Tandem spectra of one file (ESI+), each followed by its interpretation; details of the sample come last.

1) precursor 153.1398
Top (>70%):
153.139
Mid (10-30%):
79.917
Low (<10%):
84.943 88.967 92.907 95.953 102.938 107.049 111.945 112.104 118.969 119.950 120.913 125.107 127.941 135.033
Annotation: Ion formula probably C9H17N2+. A better scan would help confirm this. Observed at 218 s.

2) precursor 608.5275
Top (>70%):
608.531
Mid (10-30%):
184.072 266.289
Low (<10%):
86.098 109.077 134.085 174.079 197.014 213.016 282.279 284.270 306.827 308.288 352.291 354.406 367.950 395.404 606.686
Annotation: Not annotated. Observed at 303 s.

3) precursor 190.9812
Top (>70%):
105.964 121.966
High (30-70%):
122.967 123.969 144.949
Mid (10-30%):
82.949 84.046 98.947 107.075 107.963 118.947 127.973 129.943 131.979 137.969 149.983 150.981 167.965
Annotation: Likely inorganic or metal-containing ion. A better scan would help confirm this. Estimated probability 0.78. Observed at 378 s.

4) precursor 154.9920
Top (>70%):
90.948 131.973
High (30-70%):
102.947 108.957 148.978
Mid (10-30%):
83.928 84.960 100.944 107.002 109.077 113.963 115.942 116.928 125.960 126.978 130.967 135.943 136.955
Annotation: Likely inorganic or metal-containing ion. A better scan would help confirm this. Estimated probability 0.78. Observed at 397 s.

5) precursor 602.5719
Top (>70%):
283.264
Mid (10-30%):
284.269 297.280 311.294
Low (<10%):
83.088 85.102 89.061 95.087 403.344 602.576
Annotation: Formula candidates: C36H76NO5+ (score 0.73, explains 81%). Top candidate: [M+NH4]+ of C36H72O5. Under C36H76NO5+: fragment formulas: 403.344 C23H47O5+, 311.294 C20H39O2+, 297.280 C19H37O2+, 283.264 C18H35O2+, 95.087 C7H11+, 85.102 C6H13+. Observed at 304 s.

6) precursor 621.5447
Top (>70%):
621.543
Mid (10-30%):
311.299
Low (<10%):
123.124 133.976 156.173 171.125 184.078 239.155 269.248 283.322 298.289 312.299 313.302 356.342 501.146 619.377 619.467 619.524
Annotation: Not annotated. Observed at 330 s.

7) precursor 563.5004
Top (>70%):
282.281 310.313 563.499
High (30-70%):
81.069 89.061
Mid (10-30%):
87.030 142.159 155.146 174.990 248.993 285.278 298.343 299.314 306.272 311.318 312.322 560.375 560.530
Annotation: No annotation. Observed at 321 s.

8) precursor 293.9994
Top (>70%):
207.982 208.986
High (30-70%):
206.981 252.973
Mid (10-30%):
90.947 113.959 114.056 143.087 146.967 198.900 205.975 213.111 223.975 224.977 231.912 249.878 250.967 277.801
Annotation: Formula candidates: C11H8N3O3S2+ (score 0.27, explains 61%). Observed at 396 s.

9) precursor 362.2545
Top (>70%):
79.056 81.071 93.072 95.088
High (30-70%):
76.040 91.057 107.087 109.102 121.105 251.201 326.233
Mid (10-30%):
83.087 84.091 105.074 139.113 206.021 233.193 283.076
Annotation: Losses from the precursor: 2 H2O to 326.233. Observed at 151 s.

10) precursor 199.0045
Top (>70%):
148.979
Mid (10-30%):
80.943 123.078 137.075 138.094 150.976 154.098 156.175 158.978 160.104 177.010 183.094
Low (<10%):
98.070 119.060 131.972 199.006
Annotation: Likely inorganic or metal-containing ion. Estimated probability 0.80. Observed at 355 s.

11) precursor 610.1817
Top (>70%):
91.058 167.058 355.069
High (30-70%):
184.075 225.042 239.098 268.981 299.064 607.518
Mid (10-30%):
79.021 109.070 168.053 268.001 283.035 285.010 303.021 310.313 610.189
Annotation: Likely siloxane background ion. A better scan would help confirm this. Estimated probability 0.91. Observed at 340 s.

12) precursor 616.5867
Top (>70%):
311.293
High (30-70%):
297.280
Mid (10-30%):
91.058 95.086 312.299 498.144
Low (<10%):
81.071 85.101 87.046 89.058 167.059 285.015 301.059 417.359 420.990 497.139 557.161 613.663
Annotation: Unknown. Observed at 329 s.

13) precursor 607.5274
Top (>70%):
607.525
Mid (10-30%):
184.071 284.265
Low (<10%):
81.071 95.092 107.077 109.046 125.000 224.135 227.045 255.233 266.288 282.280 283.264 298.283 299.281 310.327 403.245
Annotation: Not annotated. Observed at 307 s.

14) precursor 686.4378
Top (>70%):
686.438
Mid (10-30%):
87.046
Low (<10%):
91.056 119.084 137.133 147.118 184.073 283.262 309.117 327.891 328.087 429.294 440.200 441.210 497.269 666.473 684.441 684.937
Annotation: Unassigned. Observed at 286 s.

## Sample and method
Acquired on: maXis
Study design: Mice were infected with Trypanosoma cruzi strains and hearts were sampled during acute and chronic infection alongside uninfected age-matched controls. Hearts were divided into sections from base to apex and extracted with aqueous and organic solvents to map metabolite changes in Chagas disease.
Sample: run type: blank
Project: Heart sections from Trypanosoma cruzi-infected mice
